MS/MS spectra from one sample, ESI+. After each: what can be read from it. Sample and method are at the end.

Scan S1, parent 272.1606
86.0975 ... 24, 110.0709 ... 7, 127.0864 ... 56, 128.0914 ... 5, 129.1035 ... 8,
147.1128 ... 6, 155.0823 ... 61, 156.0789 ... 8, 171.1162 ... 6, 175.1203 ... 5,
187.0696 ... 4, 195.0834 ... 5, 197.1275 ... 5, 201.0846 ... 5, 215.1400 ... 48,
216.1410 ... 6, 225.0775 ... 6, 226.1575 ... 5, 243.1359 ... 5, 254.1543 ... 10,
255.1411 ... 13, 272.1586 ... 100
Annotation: Tentatively Gly-Pro-Val, CC(C)C(NC(=O)C1CCCN1C(=O)CN)C(=O)O or a related isomer (C12H21N3O4, [M+H]+). tR 1.6 min.
Peaks: 86.0975 C5H12N+; 110.0709 C5H8N3+; 127.0864 C6H11N2O+; 129.1035 C6H13N2O+; 147.1128 C6H15N2O2+; 155.0823 C7H11N2O2+; 187.0696 C7H11N2O4+ (C5H11N lost); 197.1275 C10H17N2O2+ (C2H5NO2 lost); 215.1400 C10H19N2O3+ (C2H3NO lost); 243.1359 C11H19N2O4+ (CH3N lost); 272.1586 precursor
Candidates for C12H21N3O4 [M+H]+, with the chance of each: Gly-Pro-Val, CC(C)C(NC(=O)C1CCCN1C(=O)CN)C(=O)O (0.58); none of these (0.42)

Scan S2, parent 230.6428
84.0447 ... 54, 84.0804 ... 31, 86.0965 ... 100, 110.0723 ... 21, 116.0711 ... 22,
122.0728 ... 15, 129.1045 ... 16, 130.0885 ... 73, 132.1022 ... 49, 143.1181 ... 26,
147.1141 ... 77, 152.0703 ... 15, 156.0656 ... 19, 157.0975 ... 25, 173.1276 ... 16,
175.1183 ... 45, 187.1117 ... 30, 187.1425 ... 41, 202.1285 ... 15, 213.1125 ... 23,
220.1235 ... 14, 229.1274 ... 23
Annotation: Not annotated. tR 1.6 min.

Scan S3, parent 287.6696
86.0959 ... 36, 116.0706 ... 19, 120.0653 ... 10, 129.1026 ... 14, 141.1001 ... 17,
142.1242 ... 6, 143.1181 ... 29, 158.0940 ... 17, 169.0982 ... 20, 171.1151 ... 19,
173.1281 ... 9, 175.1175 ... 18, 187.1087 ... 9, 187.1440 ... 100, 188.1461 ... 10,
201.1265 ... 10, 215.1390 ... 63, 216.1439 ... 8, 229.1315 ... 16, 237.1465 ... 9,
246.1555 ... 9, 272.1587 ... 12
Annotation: Small ions: 86.0959 C5H12N+. Possible markers: 86.0959 (leucine or isoleucine immonium). tR 1.7 min.

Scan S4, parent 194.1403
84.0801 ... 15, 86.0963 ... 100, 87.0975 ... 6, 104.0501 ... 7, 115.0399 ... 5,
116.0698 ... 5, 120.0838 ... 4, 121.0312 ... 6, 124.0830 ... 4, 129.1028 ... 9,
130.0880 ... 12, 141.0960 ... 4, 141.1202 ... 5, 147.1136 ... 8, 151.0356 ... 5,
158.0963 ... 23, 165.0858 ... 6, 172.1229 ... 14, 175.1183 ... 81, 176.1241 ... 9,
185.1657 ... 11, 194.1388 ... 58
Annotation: Small ions: 86.0963 C5H12N+. Possible markers: 86.0963 (leucine or isoleucine immonium). tR 1.7 min.

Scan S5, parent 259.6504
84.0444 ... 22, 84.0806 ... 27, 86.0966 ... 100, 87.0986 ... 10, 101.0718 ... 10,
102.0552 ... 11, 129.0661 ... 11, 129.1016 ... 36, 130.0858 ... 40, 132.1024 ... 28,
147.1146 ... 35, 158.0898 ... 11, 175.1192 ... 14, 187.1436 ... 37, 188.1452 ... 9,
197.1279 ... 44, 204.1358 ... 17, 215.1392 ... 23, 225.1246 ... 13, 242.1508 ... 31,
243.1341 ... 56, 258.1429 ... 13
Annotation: Not annotated. tR 1.6 min.

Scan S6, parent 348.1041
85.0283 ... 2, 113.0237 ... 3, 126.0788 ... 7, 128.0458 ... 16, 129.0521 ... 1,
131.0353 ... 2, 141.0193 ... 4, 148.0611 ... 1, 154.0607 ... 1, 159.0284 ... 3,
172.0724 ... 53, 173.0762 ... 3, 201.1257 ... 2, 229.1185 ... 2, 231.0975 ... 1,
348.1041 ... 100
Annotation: Tentatively Cc1ncc([N+](=O)[O-])n1CCOC1OC(C(=O)O)C(O)C(O)C1O or a related isomer (C12H17N3O9, [M+H]+). Class: Organooxygen compounds. tR 1.6 min.
Peaks: 113.0237 C5H5O3+; 128.0458 C4H6N3O2+; 141.0193 C6H5O4+; 159.0284 C6H7O5+; 172.0724 C6H10N3O3+; 348.1041 precursor
Candidates for C12H17N3O9 [M+H]+, with the chance of each: Cc1ncc([N+](=O)[O-])n1CCOC1OC(C(=O)O)C(O)C(O)C1O (0.52); none of these (0.48)

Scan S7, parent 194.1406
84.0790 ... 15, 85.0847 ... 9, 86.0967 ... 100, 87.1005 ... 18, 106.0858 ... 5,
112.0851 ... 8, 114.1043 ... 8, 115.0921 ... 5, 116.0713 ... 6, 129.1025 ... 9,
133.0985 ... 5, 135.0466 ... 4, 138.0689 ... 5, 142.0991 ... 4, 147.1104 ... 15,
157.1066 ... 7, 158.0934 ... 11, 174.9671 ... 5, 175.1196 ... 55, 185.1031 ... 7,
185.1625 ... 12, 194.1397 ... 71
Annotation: Candidate ion formulas, none certain: C8H20NO4+ (47% of fragment height). Small ions: 86.0967 C5H12N+. Possible markers: 86.0967 (leucine or isoleucine immonium). tR 1.6 min.

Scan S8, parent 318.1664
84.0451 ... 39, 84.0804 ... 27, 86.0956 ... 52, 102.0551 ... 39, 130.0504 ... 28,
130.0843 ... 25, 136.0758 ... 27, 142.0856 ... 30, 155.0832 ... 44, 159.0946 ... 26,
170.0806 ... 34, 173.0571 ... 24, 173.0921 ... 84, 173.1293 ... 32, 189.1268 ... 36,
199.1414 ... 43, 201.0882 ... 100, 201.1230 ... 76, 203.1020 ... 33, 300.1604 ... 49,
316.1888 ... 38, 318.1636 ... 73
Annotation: Tentative composition C13H24N3O6+. tR 1.6 min.
Peaks: 84.0451 C4H6NO+; 84.0804 C5H10N+; 86.0956 C5H12N+; 102.0551 C4H8NO2+; 130.0504 C5H8NO3+; 136.0758 C8H10NO+; 142.0856 C7H12NO2+; 155.0832 C7H11N2O2+; 170.0806 C8H12NO3+; 173.0571 C6H9N2O4+; 173.0921 C7H13N2O3+; 173.1293 C8H17N2O2+; 201.0882 C8H13N2O4+; 201.1230 C9H17N2O3+; 203.1020 C8H15N2O4+; 318.1636 precursor
Candidates for C13H23N3O6 [M+H]+, with the chance of each: Ala-Glu-Val, CC(N)C(=O)NC(CCC(=O)O)C(=O)NC(C(=O)O)C(C)C (0.10); Glu-Ala-Val, CC(NC(=O)C(N)CCC(=O)O)C(=O)NC(C(=O)O)C(C)C (0.05); Val-Glu-Ala, CC(NC(=O)C(CCC(=O)O)NC(=O)C(N)C(C)C)C(=O)O (0.03); none of these (0.82)

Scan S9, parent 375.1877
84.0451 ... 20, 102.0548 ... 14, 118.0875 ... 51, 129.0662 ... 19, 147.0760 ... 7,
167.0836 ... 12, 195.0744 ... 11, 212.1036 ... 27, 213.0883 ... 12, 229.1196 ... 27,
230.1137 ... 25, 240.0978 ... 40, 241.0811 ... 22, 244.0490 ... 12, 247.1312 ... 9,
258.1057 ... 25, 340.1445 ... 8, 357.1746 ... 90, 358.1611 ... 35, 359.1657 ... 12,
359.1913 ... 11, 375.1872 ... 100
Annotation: Tentatively Gln-Glu-Val, CC(C)C(NC(=O)C(CCC(=O)O)NC(=O)C(N)CCC(N)=O)C(=O)O or a related isomer (C15H26N4O7, [M+H]+). tR 1.5 min.
Peaks: 84.0451 C4H6NO+; 102.0548 C4H8NO2+; 118.0875 C5H12NO2+; 129.0662 C5H9N2O2+; 147.0760 C5H11N2O3+; 167.0836 C13H11+; 212.1036 C9H14N3O3+; 213.0883 C9H13N2O4+; 229.1196 C10H17N2O4+; 230.1137 C9H16N3O4+; 240.0978 C10H14N3O4+; 241.0811 C10H13N2O5+; 258.1057 C10H16N3O5+; 357.1746 C15H25N4O6+ (H2O lost); 358.1611 C15H24N3O7+ (NH3 lost); 375.1872 precursor
Candidates for C15H26N4O7 [M+H]+, with the chance of each: Gln-Glu-Val, CC(C)C(NC(=O)C(CCC(=O)O)NC(=O)C(N)CCC(N)=O)C(=O)O (0.35); Glu-Gln-Val, CC(C)C(NC(=O)C(CCC(N)=O)NC(=O)C(N)CCC(=O)O)C(=O)O (0.09); none of these (0.56)

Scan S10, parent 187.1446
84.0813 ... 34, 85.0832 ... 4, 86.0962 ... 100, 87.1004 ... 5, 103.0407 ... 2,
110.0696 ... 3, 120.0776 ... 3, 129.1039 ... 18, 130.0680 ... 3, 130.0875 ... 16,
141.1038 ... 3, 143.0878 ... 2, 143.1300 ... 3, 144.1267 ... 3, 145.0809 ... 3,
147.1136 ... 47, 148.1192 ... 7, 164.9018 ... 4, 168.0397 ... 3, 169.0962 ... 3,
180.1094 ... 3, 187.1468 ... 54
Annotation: Candidate ion formulas, none certain: C9H19N2O2+ (66% of fragment height). Small ions: 129.1039 C6H13N2O+, 86.0962 C5H12N+, 84.0813 C5H10N+. Possible markers: 86.0962 (leucine or isoleucine immonium), 84.0813 (lysine or pipecolate immonium). tR 1.8 min.

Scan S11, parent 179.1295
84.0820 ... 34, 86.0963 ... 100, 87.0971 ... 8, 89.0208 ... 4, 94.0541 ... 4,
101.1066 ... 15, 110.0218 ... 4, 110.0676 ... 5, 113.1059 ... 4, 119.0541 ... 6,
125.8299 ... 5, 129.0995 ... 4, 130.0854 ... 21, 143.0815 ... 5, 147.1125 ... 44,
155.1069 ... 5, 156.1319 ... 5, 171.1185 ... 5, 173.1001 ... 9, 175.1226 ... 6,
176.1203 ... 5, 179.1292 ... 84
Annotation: Small ions: 101.1066 C5H13N2+, 86.0963 C5H12N+, 84.0820 C5H10N+. Possible markers: 86.0963 (leucine or isoleucine immonium), 84.0820 (lysine or pipecolate immonium). tR 1.7 min.

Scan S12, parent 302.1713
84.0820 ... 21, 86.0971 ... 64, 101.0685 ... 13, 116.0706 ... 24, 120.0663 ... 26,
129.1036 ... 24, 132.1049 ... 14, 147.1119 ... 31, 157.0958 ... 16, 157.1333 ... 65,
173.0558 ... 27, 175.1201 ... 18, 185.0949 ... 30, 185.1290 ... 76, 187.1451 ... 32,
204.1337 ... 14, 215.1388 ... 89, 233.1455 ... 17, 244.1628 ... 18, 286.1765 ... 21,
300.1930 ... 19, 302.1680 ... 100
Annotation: Likely formula C13H23N3O5 ([M+H]+, ion C13H24N3O5+). tR 1.7 min.
Peaks: 84.0820 C5H10N+; 86.0971 C5H12N+; 116.0706 C5H10NO2+; 120.0663 C4H10NO3+; 129.1036 C6H13N2O+; 147.1119 C6H15N2O2+; 157.0958 C7H13N2O2+; 157.1333 C8H17N2O+; 173.0558 C6H9N2O4+; 185.1290 C9H17N2O2+; 187.1451 C9H19N2O2+; 204.1337 C8H18N3O3+ (C5H6O2 lost); 215.1388 C10H19N2O3+ (C3H5NO2 lost); 244.1628 C11H22N3O3+ (C2H2O2 lost)

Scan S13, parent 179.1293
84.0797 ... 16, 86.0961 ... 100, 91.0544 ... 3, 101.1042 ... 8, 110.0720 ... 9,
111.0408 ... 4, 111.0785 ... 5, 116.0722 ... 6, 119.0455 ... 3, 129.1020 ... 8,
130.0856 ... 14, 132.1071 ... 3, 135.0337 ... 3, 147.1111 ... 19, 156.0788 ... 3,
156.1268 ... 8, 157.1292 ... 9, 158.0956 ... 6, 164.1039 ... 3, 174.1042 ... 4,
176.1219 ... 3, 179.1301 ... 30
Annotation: Small ions: 86.0961 C5H12N+, 84.0797 C5H10N+. Possible markers: 86.0961 (leucine or isoleucine immonium), 84.0797 (lysine or pipecolate immonium). tR 1.7 min.

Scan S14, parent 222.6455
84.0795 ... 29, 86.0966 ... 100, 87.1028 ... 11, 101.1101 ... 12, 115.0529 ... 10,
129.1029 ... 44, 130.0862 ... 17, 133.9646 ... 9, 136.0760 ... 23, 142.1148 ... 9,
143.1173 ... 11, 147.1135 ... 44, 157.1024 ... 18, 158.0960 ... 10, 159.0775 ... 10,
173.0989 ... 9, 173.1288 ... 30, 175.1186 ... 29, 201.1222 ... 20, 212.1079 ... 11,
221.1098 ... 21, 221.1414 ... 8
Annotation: Unassigned. tR 1.6 min.

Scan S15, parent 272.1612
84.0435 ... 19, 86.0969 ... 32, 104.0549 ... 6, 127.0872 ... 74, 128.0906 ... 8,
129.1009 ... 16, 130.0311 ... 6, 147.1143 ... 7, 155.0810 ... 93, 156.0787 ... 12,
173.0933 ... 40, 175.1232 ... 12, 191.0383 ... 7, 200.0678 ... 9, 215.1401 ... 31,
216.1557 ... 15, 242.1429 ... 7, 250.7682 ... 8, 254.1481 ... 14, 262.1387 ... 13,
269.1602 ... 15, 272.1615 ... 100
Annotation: Tentatively Gly-Pro-Val, CC(C)C(NC(=O)C1CCCN1C(=O)CN)C(=O)O or a related isomer (C12H21N3O4, [M+H]+). This scan alone may not settle the call. tR 1.5 min.
Peaks: 84.0435 C4H6NO+; 86.0969 C5H12N+; 127.0872 C6H11N2O+; 129.1009 C6H13N2O+; 147.1143 C6H15N2O2+; 155.0810 C7H11N2O2+; 173.0933 C7H13N2O3+ (C5H9NO lost); 175.1232 C11H15N2+ (CH7NO4 lost); 200.0678 C7H10N3O4+ (C5H12 lost); 215.1401 C10H19N2O3+ (C2H3NO lost); 254.1481 C12H20N3O3+ (H2O lost); 272.1615 precursor
Candidates for C12H21N3O4 [M+H]+, with the chance of each: Gly-Pro-Val, CC(C)C(NC(=O)C1CCCN1C(=O)CN)C(=O)O (0.56); none of these (0.44)

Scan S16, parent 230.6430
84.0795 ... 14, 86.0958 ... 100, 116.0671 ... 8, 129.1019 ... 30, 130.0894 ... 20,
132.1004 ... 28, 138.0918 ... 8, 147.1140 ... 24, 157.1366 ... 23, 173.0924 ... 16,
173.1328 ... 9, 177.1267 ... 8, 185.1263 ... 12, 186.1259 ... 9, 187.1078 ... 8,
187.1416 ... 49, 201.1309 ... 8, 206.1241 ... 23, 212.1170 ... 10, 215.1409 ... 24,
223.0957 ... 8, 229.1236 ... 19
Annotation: Not annotated. tR 1.5 min.

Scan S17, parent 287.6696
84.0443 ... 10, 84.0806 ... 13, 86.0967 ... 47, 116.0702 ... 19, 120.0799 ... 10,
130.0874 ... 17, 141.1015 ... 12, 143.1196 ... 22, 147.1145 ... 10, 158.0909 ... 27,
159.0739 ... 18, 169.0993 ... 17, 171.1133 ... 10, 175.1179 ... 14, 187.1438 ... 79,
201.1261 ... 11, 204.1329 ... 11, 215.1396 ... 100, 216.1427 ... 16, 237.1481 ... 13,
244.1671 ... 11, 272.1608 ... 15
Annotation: Small ions: 86.0967 C5H12N+, 84.0806 C5H10N+. Possible markers: 86.0967 (leucine or isoleucine immonium). tR 1.7 min.

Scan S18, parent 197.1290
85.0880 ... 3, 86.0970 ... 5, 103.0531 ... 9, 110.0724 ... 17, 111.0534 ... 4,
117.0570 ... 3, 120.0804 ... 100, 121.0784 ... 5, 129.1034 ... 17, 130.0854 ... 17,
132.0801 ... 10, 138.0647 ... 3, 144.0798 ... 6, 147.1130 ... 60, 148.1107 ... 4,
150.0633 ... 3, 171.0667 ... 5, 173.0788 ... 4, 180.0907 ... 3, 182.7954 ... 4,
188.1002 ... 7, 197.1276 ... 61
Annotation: Tentative composition C10H17N2O2+. tR 1.8 min.
Peaks: 86.0970 C5H12N+; 103.0531 C8H7+ (C2H10N2O2 lost); 120.0804 C8H10N+ (C2H7NO2 lost); 129.1034 C6H13N2O+ (C4H4O lost); 130.0854 C6H12NO2+ (C4H5N lost); 132.0801 C9H10N+ (CH7NO2 lost); 144.0798 C10H10N+ (2 H2O + NH3 lost); 147.1130 C6H15N2O2+ (C4H2 lost); 197.1276 precursor

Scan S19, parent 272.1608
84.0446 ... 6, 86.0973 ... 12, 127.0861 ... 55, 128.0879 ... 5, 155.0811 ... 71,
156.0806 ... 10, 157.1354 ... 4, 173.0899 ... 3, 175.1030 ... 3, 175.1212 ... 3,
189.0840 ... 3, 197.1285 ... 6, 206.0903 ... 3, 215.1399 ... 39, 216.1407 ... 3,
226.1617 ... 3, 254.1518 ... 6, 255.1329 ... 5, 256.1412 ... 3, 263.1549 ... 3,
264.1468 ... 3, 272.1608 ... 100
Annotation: Tentatively Gly-Pro-Val, CC(C)C(NC(=O)C1CCCN1C(=O)CN)C(=O)O or a related isomer (C12H21N3O4, [M+H]+). tR 1.6 min.
Peaks: 84.0446 C4H6NO+; 86.0973 C5H12N+; 127.0861 C6H11N2O+; 155.0811 C7H11N2O2+; 156.0806 C11H10N+; 175.1212 C11H15N2+ (CH7NO4 lost); 197.1285 C10H17N2O2+ (C2H5NO2 lost); 215.1399 C10H19N2O3+ (C2H3NO lost); 254.1518 C12H20N3O3+ (H2O lost); 255.1329 C12H19N2O4+ (NH3 lost); 272.1608 precursor
Candidates for C12H21N3O4 [M+H]+, with the chance of each: Gly-Pro-Val, CC(C)C(NC(=O)C1CCCN1C(=O)CN)C(=O)O (0.59); none of these (0.41)

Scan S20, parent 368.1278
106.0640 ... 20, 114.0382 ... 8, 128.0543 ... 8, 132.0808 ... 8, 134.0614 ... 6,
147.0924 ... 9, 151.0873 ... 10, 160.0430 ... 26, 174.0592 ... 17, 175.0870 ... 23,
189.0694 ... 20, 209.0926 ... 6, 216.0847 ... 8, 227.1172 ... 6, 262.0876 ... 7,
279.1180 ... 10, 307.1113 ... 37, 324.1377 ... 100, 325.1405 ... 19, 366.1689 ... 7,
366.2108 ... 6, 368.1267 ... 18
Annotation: Tentatively CC1(C)SC(C(NC(=O)C(N)c2ccccc2)C(=O)O)NC1C(=O)O or a related isomer (C16H21N3O5S, [M+H]+). Class: Carboxylic acids and derivatives. tR 1.7 min.
Peaks: 106.0640 C7H8N+; 114.0382 C5H8NS+; 128.0543 C6H10NS+; 132.0808 C9H10N+; 134.0614 C8H8NO+; 147.0924 C9H11N2+; 151.0873 C8H11N2O+; 160.0430 C6H10NO2S+; 174.0592 C7H12NO2S+; 175.0870 C10H11N2O+; 209.0926 C10H13N2O3+; 227.1172 C14H15N2O+; 279.1180 C14H19N2O2S+ (C2H3NO3 lost); 307.1113 C15H19N2O3S+ (CH3NO2 lost); 324.1377 C15H22N3O3S+ (CO2 lost); 368.1267 precursor
Candidates for C16H21N3O5S [M+H]+, with the chance of each: CC1(C)SC(C(NC(=O)C(N)c2ccccc2)C(=O)O)NC1C(=O)O (0.50); none of these (0.50)

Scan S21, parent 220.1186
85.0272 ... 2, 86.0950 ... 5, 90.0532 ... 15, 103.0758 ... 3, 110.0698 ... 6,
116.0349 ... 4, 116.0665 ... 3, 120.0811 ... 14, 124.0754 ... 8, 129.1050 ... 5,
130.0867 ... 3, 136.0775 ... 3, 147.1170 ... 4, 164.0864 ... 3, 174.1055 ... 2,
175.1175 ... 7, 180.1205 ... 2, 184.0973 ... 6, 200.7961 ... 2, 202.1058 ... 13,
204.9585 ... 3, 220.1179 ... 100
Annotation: Tentatively pantothenic acid, CC(C)(CO)C(O)C(=O)NCCC(=O)O (C9H17NO5, [M+H]+). tR 1.7 min.
Peaks: 85.0272 C4H5O2+; 86.0950 C5H12N+; 90.0532 C3H8NO2+; 103.0758 C5H11O2+; 116.0349 C4H6NO3+; 120.0811 C8H10N+; 124.0754 C7H10NO+ (C2H8O4 lost); 130.0867 C6H12NO2+ (C3H6O3 lost); 184.0973 C9H14NO3+ (2 H2O lost); 202.1058 C9H16NO4+ (H2O lost); 220.1179 precursor
Candidates for C9H17NO5 [M+H]+, with the chance of each: pantothenic acid, CC(C)(CO)C(O)C(=O)NCCC(=O)O (0.58); Hyacinthacine c4, CC1C(O)C(O)C2C(O)C(O)C(CO)N12 (0.05); CC1(O)CN2CC(O)C(O)C2C(O)C1O (0.04); none of these (0.33)

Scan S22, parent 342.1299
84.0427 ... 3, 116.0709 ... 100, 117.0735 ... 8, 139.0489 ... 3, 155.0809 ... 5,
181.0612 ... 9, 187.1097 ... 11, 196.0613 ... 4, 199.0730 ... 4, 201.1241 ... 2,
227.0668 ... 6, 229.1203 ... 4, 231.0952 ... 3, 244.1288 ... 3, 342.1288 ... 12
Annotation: Tentative composition C14H20N3O7+. tR 1.7 min.
Peaks: 116.0709 C5H10NO2+; 155.0809 C7H11N2O2+; 181.0612 C8H9N2O3+; 196.0613 C9H10NO4+; 199.0730 C8H11N2O4+; 227.0668 C9H11N2O5+; 342.1288 precursor
Candidates, with the chance of each: Glu-Asp-Pro, NC(CCC(=O)O)C(=O)NC(CC(=O)O)C(=O)N1CCCC1C(=O)O as [M+H-H2O]+ (0.09); O=C(O)CC(NC(=O)C1CCC(=O)N1)C(=O)N1CCCC1C(=O)O as [M+H]+ (in silico) (0.03); none of these (0.88)

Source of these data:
Organism or sample type: Mus musculus
Acquired on: maXis
Extract: ethanol-water (9:1)
Antibiotics: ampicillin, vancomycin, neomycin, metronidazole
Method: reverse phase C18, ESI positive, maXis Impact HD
Strain: C57Bl/6
Material: feces
Health: NASH, obesity, HCC, no IgA, ABX
Genotype: Iga knockout
Time: 11 months
Treatment: high-fat diet
Study: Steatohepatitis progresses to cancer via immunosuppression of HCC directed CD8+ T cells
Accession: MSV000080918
